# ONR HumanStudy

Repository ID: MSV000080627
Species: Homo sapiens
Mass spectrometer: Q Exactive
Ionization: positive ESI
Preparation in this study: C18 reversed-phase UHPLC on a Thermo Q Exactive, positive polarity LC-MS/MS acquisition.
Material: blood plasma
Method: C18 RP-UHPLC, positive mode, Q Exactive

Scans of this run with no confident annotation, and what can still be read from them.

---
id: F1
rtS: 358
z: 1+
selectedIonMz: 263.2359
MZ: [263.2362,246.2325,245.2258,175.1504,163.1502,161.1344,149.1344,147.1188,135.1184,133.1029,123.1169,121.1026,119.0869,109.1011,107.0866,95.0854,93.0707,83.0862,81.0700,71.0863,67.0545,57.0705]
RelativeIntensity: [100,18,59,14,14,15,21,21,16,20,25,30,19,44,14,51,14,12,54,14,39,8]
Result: Composition C18H31O+; not identified further. Likely class: Fatty Acyls.
Fragment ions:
  57.0705 = C4H9+
  67.0545 = C5H7+
  71.0863 = C5H11+
  81.0700 = C6H9+
  83.0862 = C6H11+
  93.0707 = C7H9+
  95.0854 = C7H11+
  109.1011 = C8H13+
  123.1169 = C9H15+
  245.2258 = C18H29+
  263.2362 = precursor

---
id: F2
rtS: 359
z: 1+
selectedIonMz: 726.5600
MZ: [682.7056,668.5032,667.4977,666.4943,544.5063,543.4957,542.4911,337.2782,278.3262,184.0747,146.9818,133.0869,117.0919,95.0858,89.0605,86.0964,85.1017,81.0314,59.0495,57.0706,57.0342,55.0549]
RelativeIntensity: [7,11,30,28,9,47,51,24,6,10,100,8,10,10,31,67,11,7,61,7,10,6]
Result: By mass alone: 117.0919 C6H13O2+, 95.0858 C7H11+, 89.0605 C4H9O2+, 86.0964 C5H12N+, 85.1017 C6H13+, 59.0495 C3H7O+, 57.0706 C4H9+, 57.0342 C3H5O+, 55.0549 C4H7+. Commonly read as 89.0605 (polyethylene glycol unit), though other structures fit.

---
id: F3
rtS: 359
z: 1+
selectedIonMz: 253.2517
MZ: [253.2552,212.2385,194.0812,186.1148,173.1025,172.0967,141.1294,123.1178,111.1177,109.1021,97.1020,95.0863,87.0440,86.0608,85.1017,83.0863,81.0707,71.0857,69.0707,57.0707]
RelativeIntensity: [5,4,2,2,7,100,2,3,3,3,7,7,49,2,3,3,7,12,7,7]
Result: Composition C17H33O+; not identified further. A better scan would help confirm this. Much of the strong signal is not assigned to this ion.

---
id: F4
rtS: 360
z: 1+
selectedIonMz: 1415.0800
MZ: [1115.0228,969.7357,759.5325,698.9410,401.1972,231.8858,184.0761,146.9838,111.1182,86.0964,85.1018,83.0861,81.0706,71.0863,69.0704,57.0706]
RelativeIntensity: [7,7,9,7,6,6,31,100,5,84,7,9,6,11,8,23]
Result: By mass alone: 86.0964 C5H12N+, 85.1018 C6H13+, 83.0861 C6H11+, 81.0706 C6H9+, 71.0863 C5H11+, 69.0704 C5H9+, 57.0706 C4H9+.

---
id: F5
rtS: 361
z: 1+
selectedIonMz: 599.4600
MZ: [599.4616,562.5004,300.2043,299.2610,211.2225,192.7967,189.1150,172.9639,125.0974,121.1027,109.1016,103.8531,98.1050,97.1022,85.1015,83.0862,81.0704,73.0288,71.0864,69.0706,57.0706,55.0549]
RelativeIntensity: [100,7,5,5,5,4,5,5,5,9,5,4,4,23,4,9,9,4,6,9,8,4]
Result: By mass alone: 109.1016 C8H13+, 85.1015 C6H13+, 83.0862 C6H11+, 81.0704 C6H9+, 73.0288 C3H5O2+, 71.0864 C5H11+, 69.0706 C5H9+, 57.0706 C4H9+, 55.0549 C4H7+.

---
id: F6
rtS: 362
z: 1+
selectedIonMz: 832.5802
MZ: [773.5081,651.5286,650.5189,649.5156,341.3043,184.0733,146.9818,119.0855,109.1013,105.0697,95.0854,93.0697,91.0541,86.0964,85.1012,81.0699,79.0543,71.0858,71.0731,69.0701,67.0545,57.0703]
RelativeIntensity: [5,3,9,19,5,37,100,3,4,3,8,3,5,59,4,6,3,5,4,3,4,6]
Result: C46H84NNaO8P+; most likely C46H84NO8P as [M+Na]+. No structure assigned. Likely class: Glycerophospholipids.
Fragment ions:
  57.0703 = C4H9+
  67.0545 = C5H7+
  71.0858 = C5H11+
  81.0699 = C6H9+
  86.0964 = C5H12N+
  91.0541 = C7H7+
  95.0854 = C7H11+
  146.9818 = C2H5NaO4P+
  341.3043 = C21H41O3+
  773.5081 = C43H75NaO8P+

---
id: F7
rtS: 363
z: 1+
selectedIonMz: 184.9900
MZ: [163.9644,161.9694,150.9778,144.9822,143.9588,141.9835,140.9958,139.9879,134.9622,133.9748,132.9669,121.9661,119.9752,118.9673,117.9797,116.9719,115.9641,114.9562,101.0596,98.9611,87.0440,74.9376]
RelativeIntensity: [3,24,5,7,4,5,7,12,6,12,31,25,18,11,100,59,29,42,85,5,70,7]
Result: Likely inorganic or metal-containing ion.

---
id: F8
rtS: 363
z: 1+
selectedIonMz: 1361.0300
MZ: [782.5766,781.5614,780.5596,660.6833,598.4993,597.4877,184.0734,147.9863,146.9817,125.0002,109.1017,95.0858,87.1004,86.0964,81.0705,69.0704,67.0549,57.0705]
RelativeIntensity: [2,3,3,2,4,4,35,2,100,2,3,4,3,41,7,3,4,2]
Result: By mass alone: 86.0964 C5H12N+, 81.0705 C6H9+.
